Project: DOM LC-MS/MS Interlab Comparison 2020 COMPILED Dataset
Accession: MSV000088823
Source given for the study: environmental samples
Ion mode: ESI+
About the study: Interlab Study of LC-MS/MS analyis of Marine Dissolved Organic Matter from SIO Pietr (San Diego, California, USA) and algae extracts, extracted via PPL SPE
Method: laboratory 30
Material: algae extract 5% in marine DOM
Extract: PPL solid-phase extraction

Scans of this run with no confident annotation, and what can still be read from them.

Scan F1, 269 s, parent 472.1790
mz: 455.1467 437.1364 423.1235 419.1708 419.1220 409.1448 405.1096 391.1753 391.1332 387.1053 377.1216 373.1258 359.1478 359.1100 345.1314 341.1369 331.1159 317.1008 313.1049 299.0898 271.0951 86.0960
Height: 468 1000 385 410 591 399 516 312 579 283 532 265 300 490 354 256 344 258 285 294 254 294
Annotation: Peaks explained: 377.1216 C19H21O8+, 359.1100 C19H19O7+, 345.1314 C19H21O6+, 331.1159 C18H19O6+. The ion is C21H30NO11+.

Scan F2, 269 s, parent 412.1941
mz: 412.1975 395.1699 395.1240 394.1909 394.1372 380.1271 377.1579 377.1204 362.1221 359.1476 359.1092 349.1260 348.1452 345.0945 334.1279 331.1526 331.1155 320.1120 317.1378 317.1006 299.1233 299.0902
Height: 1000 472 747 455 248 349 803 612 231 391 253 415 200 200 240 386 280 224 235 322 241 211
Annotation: Mass differences fit H2O + NH3 to 377.1579.

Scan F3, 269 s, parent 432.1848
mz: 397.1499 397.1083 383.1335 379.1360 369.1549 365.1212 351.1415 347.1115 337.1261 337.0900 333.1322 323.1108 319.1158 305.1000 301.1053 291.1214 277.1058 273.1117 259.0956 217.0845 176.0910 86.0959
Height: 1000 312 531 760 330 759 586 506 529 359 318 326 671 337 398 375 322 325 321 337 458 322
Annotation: Assigned ions: 379.1360 C19H23O8+, 365.1212 C18H21O8+, 351.1415 C18H23O7+, 319.1158 C17H19O6+. The ion is C19H30NO10+.

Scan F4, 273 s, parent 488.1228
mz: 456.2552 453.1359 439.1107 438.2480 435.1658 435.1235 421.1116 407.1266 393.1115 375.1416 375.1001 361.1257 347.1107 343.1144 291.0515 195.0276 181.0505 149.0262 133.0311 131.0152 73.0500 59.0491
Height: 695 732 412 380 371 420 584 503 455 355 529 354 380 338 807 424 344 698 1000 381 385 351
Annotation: Low-mass fragments fit 59.0491 C3H7O+.

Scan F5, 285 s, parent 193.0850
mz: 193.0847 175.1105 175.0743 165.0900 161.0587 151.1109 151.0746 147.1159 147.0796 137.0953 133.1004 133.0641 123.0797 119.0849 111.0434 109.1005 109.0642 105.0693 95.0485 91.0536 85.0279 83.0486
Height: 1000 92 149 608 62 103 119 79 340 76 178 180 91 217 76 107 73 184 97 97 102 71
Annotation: The ion is C11H13O3+. This scan alone may not settle the call.

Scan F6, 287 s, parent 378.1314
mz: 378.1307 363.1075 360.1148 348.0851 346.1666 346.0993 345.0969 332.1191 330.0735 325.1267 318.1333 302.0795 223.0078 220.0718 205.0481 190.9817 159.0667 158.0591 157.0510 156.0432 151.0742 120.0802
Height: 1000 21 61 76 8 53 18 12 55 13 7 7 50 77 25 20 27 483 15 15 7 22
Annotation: Fragments: 348.0851 C20H14NO5+, 330.0735 C20H12NO4+, 205.0481 C11H9O4+, 158.0591 C10H8NO+, 120.0802 C8H10N+. Ion C22H20NO5+, likely [M+H]+ of C22H19NO5; structure open.

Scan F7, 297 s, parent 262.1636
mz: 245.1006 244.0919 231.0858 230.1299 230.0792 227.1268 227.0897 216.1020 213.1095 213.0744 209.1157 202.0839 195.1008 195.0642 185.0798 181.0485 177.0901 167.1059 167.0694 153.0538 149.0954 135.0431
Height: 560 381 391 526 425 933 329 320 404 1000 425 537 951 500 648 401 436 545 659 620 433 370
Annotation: Fragment formulas: 227.1268 C12H19O4+, 195.1008 C11H15O3+, 167.0694 C9H11O3+. The ion is C12H24NO5+.

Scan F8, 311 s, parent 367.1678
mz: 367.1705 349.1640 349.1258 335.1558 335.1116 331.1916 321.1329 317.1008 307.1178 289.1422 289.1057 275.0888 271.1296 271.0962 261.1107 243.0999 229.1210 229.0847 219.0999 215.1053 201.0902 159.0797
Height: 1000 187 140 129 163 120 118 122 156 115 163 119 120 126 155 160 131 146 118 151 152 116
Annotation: Reads as calcium adduct ion (CaC14H33NO5S+).

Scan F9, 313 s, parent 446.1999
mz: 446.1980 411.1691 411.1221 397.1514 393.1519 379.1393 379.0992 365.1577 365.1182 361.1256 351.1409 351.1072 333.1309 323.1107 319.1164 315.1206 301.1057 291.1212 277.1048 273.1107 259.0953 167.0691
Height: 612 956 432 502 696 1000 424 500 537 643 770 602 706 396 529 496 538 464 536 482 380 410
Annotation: Peaks explained: 393.1519 C20H25O8+, 361.1256 C19H21O7+, 351.1409 C18H23O7+, 333.1309 C18H21O6+, 319.1164 C17H19O6+, 301.1057 C17H17O5+. Ion C20H32NO10+, likely [M+NH4]+ of C20H28O10; structure open.

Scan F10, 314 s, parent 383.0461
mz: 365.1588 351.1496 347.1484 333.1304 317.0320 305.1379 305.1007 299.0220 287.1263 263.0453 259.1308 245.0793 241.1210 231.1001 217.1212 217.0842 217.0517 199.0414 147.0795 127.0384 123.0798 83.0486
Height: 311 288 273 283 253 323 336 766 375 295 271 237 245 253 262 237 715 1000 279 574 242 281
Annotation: Reads as calcium adduct ion (CaC15H19O7S+).

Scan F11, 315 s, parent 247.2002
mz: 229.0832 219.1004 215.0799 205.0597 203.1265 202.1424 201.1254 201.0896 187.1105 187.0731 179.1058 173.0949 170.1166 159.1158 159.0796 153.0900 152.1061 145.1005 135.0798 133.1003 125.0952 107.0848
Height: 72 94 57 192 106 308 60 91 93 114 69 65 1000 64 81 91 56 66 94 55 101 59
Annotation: Fragment formulas: 202.1424 C10H20NO3+, 170.1166 C9H16NO2+, 152.1061 C9H14NO+, 135.0798 C9H11O+, 125.0952 C8H13O+, 107.0848 C8H11+. Best ion formula, uncertain: C12H27N2O3+.

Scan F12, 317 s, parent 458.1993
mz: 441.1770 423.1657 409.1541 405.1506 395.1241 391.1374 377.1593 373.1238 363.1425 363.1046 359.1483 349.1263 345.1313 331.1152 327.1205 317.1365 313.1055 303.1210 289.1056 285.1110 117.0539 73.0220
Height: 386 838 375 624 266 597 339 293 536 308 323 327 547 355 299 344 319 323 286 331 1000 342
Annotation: Main product ions: 391.1374 C20H23O8+, 363.1425 C19H23O7+, 345.1313 C19H21O6+, 331.1152 C18H19O6+, 317.1365 C18H21O5+, 117.0539 C5H9O3+. Ion C21H32NO10+, likely [M+NH4]+ of C21H28O10; structure open.

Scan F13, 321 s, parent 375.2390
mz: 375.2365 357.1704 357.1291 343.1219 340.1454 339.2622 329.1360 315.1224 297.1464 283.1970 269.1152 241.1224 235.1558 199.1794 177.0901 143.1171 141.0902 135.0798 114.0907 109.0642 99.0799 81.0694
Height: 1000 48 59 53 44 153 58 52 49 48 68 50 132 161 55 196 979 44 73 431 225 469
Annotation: Mass differences fit HCl to 339.2622. Low-mass fragments fit 143.1171 C7H15N2O+, 141.0902 C8H13O2+, 114.0907 C6H12NO+, 109.0642 C7H9O+, 99.0799 C6H11O+, 81.0694 C6H9+.

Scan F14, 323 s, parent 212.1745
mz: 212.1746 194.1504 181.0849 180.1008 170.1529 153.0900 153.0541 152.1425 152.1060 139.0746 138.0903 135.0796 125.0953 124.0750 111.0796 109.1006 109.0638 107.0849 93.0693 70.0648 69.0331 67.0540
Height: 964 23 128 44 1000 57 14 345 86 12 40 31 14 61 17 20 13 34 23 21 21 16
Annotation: Peaks explained: 170.1529 C10H20NO+, 152.1425 C10H18N+, 152.1060 C9H14NO+, 124.0750 C7H10NO+. Ion C11H22N3O+, likely [M+H]+ of C11H21N3O; structure open.

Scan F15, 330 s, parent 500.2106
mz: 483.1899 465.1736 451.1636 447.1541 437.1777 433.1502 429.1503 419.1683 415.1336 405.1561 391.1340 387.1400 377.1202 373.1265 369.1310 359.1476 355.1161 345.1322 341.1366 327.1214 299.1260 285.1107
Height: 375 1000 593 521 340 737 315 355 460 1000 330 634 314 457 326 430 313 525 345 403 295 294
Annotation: Assigned ions: 465.1736 C23H29O10+, 437.1777 C22H29O9+, 419.1683 C22H27O8+, 373.1265 C20H21O7+, 359.1476 C20H23O6+, 341.1366 C20H21O5+. Best ion formula, uncertain: C23H34NO11+.
